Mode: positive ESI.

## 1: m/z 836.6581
strong (>30%): 59.0497 [C3H7O+]
medium (5-30%): 57.0340 [C3H5O+] 60.0529 87.0441 [C4H7O2+] 97.0645 [C6H9O+] 101.0968 [C6H13O+] 115.0754 [C6H11O2+] 117.0910 [C6H13O2+] 157.1230 [C9H17O2+] 175.1336 [C9H19O3+] 233.1757 [C12H25O4+] 301.6976
weak (<5%): 57.8892 69.0703 [C5H9+] 70.8969 95.0857 [C7H11+]
Likely the lipid HexCer 41:1;O3 (C47H91NO9, [M+Na]+). Another ion of the same compound would help confirm this. tR 403 s.

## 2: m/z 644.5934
strong (>30%): 59.0497 [C3H7O+] 87.0442 [C4H7O2+] 644.5932 [C40H79NNaO3+ precursor]
medium (5-30%): 53.0076 57.0340 [C3H5O+] 64.9781 89.0598 90.0620 115.0755 [C6H11O2+] 117.0909 [C6H13O2+] 164.0788 164.9212 230.0789
A weak lead: Cer 40:1;O2, C40H79NO3, [M+Na]+. Another ion of the same compound would help confirm this. tR 418 s.

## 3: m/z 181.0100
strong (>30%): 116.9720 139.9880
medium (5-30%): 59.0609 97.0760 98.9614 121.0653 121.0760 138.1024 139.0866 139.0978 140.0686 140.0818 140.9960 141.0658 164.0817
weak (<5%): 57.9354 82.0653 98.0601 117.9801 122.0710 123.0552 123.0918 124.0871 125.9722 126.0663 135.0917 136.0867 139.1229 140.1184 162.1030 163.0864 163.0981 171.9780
No formula scored well. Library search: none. tR 410 s.

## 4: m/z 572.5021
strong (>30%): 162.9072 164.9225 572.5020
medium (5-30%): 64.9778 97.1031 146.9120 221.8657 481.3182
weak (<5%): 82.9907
Reads as inorganic or metal-containing ion. tR 405 s.

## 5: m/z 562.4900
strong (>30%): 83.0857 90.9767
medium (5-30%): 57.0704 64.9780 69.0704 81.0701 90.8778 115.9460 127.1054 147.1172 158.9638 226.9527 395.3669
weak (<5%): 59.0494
Ion formula probably C36H65O4+. The selected precursor is its M+1 isotope peak. tR 415 s.

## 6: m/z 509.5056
strong (>30%): 253.2639 [C16H33N2+] 254.2477 [C16H32NO+] 281.2946 [C18H37N2+] 282.2783 [C18H36NO+]
medium (5-30%): 226.2168 [C14H28NO+] 255.2520 271.2745 [C16H35N2O+] 283.2818 299.3049 [C18H39N2O+] 310.3103 [C20H40NO+ (C12H25NO lost)] 509.5057 [C32H65N2O2+ precursor]
weak (<5%): 71.0859 73.0288 89.0598 90.9767 133.0859 170.0310 225.2334 272.2780 300.3090 309.3252
[M+H]+ of C32H64N2O2; probably N-[2-(tetradecanoylamino)ethyl]hexadecanamide, CCCCCCCCCCCCCCCC(=O)NCCNC(=O)CCCCCCCCCCCCC or a near isomer. tR 417 s.
Structure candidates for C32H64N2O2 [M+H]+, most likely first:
- 78% N-[2-(tetradecanoylamino)ethyl]hexadecanamide, CCCCCCCCCCCCCCCC(=O)NCCNC(=O)CCCCCCCCCCCCC
- 22% not listed

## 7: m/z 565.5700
strong (>30%): 282.2784 [C18H36NO+] 309.3264 [C20H41N2+] 310.3097 [C20H40NO+]
medium (5-30%): 71.0858 [C5H11+] 89.0599 90.9768 133.0860 226.9515 281.2951 [C18H37N2+] 283.2816 299.3055 [C18H39N2O+] 311.3142 327.3353 [C20H43N2O+] 565.5660 [C36H73N2O2+ precursor]
weak (<5%): 57.0704 64.9781 67.9514 85.1014 91.9292 104.9284 151.0505 158.9642 179.1399 216.1393 328.3416 502.4940
[M+H]+ of C36H72N2O2; probably N-[2-(hexadecanoylamino)ethyl]octadecanamide, CCCCCCCCCCCCCCCCCC(=O)NCCNC(=O)CCCCCCCCCCCCCCC or a near isomer. tR 401 s.
Structure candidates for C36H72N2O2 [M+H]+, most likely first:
- 72% N-[2-(hexadecanoylamino)ethyl]octadecanamide, CCCCCCCCCCCCCCCCCC(=O)NCCNC(=O)CCCCCCCCCCCCCCC
- 28% not listed

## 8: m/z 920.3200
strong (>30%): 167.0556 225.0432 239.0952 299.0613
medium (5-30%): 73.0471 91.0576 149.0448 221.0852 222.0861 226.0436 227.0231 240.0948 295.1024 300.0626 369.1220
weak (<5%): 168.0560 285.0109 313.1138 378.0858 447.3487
Reads as siloxane background ion. tR 409 s.

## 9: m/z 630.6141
strong (>30%): 264.2684 [C18H34N+]
medium (5-30%): 59.0497 [C3H7O+] 90.9767 252.2682 [C17H34N+] 265.2714 282.2780 [C18H36NO+]
weak (<5%): 82.0654 117.0909 158.9640 175.1330 226.9520
A weak lead: Cer 42:2;O2, C42H81NO3, [M+H-H2O]+. tR 417 s.

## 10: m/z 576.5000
strong (>30%): 576.4970 [C34H67NNaO4+ precursor]
medium (5-30%): 59.0498 [C3H7O+] 87.0443 [C4H7O2+] 89.0601 150.0839 164.9204 227.2003 [C14H27O2+] 357.2860 499.9862
weak (<5%): 87.0246 87.9152
Ion formula probably C34H67NNaO4+. Another ion of the same compound would help confirm this. tR 400 s.

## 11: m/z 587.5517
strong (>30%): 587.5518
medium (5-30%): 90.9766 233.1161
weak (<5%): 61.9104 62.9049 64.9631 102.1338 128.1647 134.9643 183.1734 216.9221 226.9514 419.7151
The ion is C36H72N2NaO2+. Another ion of the same compound would help confirm this. tR 412 s.

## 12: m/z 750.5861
strong (>30%): 750.5869 [C42H81NNaO8+ precursor]
medium (5-30%): 114.1394 130.8743 132.0700 264.2675 337.2773 [C24H35N+•] 405.1472
Ion formula probably C42H81NNaO8+. This scan alone may not settle the call. tR 403 s.

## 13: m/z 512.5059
strong (>30%): 60.0449 [C2H6NO+] 256.2642 [C16H34NO+] 284.2946 [C18H38NO+] 494.4936 [C32H64NO2+ (H2O lost)] 495.4981
medium (5-30%): 55.0551 [C4H7+] 57.0705 [C4H9+] 67.0546 [C5H7+] 70.0654 [C4H8N+] 71.0855 [C5H11+] 81.0701 [C6H9+] 83.0857 [C6H11+] 89.0596 95.0858 [C7H11+] 97.1010 [C7H13+] 109.1015 [C8H13+] 228.2325 [C14H30NO+] 238.2540 [C16H32N+] 257.2666 266.2840 [C18H36N+] 302.3050 [C18H40NO2+] 476.4830 [C32H62NO+ (2 H2O lost)]
weak (<5%): 69.0703 85.1014 88.0755 [C4H10NO+] 102.1218 128.1509 146.0582 229.2377 398.3187
A weak lead: Cer 32:0;O2, C32H65NO3, [M+H]+. tR 401 s.

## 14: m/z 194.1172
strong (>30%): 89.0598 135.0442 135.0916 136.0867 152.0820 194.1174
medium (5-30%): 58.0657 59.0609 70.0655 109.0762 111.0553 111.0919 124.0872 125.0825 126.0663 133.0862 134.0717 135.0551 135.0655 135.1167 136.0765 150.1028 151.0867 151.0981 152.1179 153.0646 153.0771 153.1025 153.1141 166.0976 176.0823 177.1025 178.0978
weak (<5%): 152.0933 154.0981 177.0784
Ion formula probably C11H16NO2+. This scan alone may not settle the call. tR 415 s.

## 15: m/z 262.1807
strong (>30%): 262.1800 [C16H24NO2+ precursor]
medium (5-30%): 58.0657 [C3H8N+]
weak (<5%): 57.0704 [C4H9+] 83.8733 124.0875 136.0872 185.9620 219.1243 [C13H17NO2+•]
Ion formula probably C16H24NO2+. tR 402 s.
Structure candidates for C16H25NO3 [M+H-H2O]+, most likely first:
- 27% Axomadol, COc1cccc(C2(O)CC(O)CCC2CN(C)C)c1
- 73% not listed

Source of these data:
Organism: Homo sapiens
Mass spectrometer: Q Exactive
Sample metadata: material: feces; extract: ethanol-water (9:1); method: C18 reverse phase, positive ESI, Q Exactive; time: day 6
Repository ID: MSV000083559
